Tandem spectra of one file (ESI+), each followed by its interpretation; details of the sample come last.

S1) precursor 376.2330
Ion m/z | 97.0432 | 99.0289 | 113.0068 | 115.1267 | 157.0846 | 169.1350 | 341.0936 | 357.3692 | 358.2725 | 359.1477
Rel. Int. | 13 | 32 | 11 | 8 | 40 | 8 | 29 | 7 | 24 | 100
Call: Ion formula probably C18H34NO7+. This scan alone may not settle the call. Much of the strong signal is not assigned to this ion. tR 4.3 min.

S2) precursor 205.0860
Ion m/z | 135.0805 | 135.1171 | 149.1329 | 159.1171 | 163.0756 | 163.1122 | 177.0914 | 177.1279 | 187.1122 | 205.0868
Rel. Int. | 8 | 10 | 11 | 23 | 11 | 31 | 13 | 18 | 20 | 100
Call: Ion formula probably C12H13O3+. This scan alone may not settle the call. tR 5.0 min.

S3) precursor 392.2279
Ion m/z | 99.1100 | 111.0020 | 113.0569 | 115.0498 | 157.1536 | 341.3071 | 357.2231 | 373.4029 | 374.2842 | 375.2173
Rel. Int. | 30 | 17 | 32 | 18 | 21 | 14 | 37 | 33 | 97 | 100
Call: Small ions: 115.0498 C4H7N2O2+. tR 4.4 min.

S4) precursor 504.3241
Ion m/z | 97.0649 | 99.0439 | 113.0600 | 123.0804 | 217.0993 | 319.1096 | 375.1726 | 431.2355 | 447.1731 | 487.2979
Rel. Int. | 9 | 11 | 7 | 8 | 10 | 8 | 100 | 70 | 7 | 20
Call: Ion formula probably C29H47NO4P+. tR 5.1 min.
Peak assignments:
487.2979 C29H44O4P+
431.2355 C25H36O4P+
375.1726 C21H28O4P+
319.1096 C17H20O4P+
217.0993 C10H18O3P+
123.0804 C8H11O+
97.0649 C6H9O+
Candidates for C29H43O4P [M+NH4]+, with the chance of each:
CC(C)(C)c1cc2c(c(C(C)(C)C)c1)OP(=O)(O)Oc1c(cc(C(C)(C)C)cc1C(C)(C)C)C2: 0.47
none of these: 0.53

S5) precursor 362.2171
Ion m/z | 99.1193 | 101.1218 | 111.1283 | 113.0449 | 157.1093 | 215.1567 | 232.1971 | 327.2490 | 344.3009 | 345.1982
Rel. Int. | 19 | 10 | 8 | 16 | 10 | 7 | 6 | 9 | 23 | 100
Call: Ion formula C17H32NO7+; adduct and structure open. This scan alone may not settle the call. Much of the strong signal is not assigned to this ion. tR 3.3 min.

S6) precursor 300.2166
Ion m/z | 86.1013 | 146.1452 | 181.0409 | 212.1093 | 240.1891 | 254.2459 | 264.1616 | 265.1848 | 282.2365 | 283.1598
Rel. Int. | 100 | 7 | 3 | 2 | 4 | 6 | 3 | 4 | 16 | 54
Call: Ion formula C16H30NO4+; adduct and structure open. This scan alone may not settle the call. Much of the strong signal is not assigned to this ion. tR 3.5 min.

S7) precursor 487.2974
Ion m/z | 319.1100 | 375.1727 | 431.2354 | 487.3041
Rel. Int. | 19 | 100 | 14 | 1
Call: Tentatively CC(C)(C)c1cc2c(c(C(C)(C)C)c1)OP(=O)(O)Oc1c(cc(C(C)(C)C)cc1C(C)(C)C)C2 (C29H43O4P, [M+H]+). tR 5.0 min.
Peak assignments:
431.2354 C25H36O4P+
375.1727 C21H28O4P+
319.1100 C17H20O4P+
Candidates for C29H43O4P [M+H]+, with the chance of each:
CC(C)(C)c1cc2c(c(C(C)(C)C)c1)OP(=O)(O)Oc1c(cc(C(C)(C)C)cc1C(C)(C)C)C2: 0.53
CC(C)(C)c1ccc2c(C(C)(C)C)c1Cc1c(C(C)(C)C)ccc(c1C(C)(C)C)OP(=O)(O)O2: 0.04
COP1(=O)Oc2c(cc(C(C)(C)C)cc2C(C)(C)C)-c2cc(C(C)(C)C)cc(C(C)(C)C)c2O1: 0.04
CC(C)(C)c1cc2c(c(C(C)(C)C)c1)Cc1c(cc(C(C)(C)C)cc1C(C)(C)C)OP(=O)(O)O2: 0.04
none of these: 0.35

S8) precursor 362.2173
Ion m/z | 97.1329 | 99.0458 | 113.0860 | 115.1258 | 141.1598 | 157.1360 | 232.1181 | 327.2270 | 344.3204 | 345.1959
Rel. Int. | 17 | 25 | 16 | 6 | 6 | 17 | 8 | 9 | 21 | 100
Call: Ion formula C17H32NO7+; adduct and structure open. This scan alone may not settle the call. tR 4.3 min.

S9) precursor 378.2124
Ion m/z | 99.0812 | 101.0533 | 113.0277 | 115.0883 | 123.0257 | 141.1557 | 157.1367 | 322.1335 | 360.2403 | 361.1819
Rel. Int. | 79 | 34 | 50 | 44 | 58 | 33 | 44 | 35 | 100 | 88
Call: Unassigned. tR 4.5 min.

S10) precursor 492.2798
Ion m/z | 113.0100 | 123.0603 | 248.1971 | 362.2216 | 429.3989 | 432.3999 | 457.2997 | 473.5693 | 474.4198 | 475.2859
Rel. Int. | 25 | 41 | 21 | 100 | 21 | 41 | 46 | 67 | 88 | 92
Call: Ion formula C23H42NO10+; adduct and structure open. This scan alone may not settle the call. Much of the strong signal is not assigned to this ion. tR 5.1 min.

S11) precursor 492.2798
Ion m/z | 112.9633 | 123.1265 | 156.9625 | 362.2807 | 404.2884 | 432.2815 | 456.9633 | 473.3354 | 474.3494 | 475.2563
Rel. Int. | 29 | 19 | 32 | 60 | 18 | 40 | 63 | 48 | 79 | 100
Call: Ion formula C23H42NO10+; adduct and structure open. This scan alone may not settle the call. Much of the strong signal is not assigned to this ion. tR 4.5 min.

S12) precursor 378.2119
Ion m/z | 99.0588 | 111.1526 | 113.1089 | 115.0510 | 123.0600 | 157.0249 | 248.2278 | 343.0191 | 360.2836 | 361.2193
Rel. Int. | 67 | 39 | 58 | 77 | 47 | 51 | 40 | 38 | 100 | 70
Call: Small ions: 115.0510 C4H7N2O2+. tR 3.3 min.

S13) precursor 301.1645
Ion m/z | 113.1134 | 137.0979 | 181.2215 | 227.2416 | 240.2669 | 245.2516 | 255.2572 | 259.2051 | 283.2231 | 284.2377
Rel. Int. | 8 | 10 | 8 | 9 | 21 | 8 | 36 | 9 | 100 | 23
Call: Ion formula probably C15H25O6+. This ion alone may not settle the call. Much of the strong signal is not assigned to this ion. tR 3.8 min.

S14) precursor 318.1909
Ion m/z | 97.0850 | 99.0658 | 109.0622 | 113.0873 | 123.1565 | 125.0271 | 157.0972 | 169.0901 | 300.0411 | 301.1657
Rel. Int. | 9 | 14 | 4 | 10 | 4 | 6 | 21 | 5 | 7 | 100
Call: Ion formula probably C15H28NO6+. tR 3.9 min.
Peak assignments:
301.1657 C15H25O6+

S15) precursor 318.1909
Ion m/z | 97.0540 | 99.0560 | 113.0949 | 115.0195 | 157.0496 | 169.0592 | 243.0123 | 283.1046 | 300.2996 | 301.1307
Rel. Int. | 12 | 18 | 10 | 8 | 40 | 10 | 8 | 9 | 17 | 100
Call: Ion formula C15H28NO6+; adduct and structure open. This scan alone may not settle the call. Much of the strong signal is not assigned to this ion. tR 4.9 min.

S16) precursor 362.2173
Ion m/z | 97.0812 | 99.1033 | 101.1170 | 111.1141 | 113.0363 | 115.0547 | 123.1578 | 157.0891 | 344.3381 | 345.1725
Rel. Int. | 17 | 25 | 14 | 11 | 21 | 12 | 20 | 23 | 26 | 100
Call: Ion formula C17H32NO7+; adduct and structure open. This scan alone may not settle the call. Much of the strong signal is not assigned to this ion. tR 3.9 min.

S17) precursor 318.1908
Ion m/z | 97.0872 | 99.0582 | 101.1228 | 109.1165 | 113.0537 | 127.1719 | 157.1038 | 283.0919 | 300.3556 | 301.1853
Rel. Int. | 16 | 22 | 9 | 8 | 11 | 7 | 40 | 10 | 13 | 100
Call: Ion formula C15H28NO6+; adduct and structure open. This scan alone may not settle the call. Much of the strong signal is not assigned to this ion. tR 3.5 min.

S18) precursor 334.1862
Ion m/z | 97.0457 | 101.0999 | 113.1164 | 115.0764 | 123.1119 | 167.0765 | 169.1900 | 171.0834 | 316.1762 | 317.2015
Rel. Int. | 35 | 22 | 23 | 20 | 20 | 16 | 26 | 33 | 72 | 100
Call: Neutral losses: H2O to 316.1762. tR 4.7 min.

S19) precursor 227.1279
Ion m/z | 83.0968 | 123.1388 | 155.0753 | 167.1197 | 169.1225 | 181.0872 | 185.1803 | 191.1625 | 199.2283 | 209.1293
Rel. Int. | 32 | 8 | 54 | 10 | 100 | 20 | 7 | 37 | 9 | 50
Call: Ion formula C12H19O4+; adduct and structure open. This scan alone may not settle the call. Much of the strong signal is not assigned to this ion. tR 4.2 min.

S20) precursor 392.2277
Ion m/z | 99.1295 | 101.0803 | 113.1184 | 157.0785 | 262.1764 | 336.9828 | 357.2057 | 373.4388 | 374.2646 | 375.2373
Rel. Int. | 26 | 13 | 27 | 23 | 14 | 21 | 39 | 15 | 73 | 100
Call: Ion formula probably C18H34NO8+. This scan alone may not settle the call. Much of the strong signal is not assigned to this ion. tR 3.2 min.

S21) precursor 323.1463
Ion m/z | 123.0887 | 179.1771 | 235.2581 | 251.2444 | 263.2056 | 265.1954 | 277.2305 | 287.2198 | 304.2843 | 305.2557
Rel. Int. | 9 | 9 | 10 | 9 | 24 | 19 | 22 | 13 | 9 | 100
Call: Ion formula probably C15H24NaO6+. This ion alone may not settle the call. Much of the strong signal is not assigned to this ion. tR 3.8 min.

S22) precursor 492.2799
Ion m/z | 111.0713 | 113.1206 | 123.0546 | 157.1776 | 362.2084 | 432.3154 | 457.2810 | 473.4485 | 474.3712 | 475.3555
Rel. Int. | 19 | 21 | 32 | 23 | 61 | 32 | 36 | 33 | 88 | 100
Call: Ion formula C23H42NO10+; adduct and structure open. This scan alone may not settle the call. Much of the strong signal is not assigned to this ion. tR 3.7 min.

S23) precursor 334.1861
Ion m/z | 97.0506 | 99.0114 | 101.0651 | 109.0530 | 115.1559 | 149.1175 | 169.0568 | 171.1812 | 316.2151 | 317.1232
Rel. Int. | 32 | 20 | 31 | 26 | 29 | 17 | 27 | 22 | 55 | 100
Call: Small ions: 149.1175 C7H17O3+, 97.0506 C3H5N4+. tR 3.3 min.

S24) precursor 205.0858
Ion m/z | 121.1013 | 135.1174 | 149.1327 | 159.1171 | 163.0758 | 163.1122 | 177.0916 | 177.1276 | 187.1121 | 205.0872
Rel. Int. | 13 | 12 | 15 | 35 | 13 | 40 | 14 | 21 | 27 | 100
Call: Ion formula probably C12H13O3+. This scan alone may not settle the call. tR 4.1 min.

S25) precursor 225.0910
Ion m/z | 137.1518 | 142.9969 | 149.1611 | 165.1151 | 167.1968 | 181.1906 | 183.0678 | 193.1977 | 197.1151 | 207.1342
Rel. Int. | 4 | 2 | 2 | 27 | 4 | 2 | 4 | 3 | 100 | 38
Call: Ion formula C15H13O2+; adduct and structure open. This scan alone may not settle the call. Much of the strong signal is not assigned to this ion. tR 4.4 min.

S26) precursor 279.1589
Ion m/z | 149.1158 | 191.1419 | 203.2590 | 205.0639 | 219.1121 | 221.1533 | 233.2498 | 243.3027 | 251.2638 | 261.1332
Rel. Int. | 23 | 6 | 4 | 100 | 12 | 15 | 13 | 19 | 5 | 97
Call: Ion formula C16H23O4+; adduct and structure open. This scan alone may not settle the call. Much of the strong signal is not assigned to this ion. tR 3.2 min.

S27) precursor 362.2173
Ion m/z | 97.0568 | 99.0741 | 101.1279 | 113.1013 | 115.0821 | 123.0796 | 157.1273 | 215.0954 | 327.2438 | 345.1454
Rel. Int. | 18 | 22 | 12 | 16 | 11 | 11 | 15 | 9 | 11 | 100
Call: Ion formula C17H32NO7+; adduct and structure open. This scan alone may not settle the call. Much of the strong signal is not assigned to this ion. tR 4.7 min.

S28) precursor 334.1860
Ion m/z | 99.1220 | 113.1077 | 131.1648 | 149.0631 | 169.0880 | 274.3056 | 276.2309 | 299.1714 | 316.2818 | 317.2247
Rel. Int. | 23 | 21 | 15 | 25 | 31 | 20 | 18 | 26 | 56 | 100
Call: Ion formula C15H28NO7+; adduct and structure open. This scan alone may not settle the call. Much of the strong signal is not assigned to this ion. tR 3.8 min.

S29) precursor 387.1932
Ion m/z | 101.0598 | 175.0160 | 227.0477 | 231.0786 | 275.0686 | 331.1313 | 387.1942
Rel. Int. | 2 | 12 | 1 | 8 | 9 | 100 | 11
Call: Formula candidates: C19H32O6P+, score 0.41. Neutral losses: C4H8 to 331.1313. tR 4.7 min.

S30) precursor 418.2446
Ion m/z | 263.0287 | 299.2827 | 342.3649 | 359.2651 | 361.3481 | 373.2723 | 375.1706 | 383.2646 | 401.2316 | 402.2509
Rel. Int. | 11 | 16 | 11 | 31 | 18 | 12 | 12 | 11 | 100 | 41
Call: Ion formula probably C20H36NO8+. This scan alone may not settle the call. Much of the strong signal is not assigned to this ion. tR 3.2 min.

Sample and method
Organism or sample type: Homo sapiens
Instrument: LTQ Orbitrap Velos
Treatment: Ebola virus infection
Material: hepatocarcinoma cell line cells
Time: 0 h
Method: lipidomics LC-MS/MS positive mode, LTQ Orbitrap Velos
Extract: chloroform/methanol lipid phase (MPLEx)
Project: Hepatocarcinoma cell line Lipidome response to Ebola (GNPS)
Keywords: omics, lipidomics, Ebola
Repository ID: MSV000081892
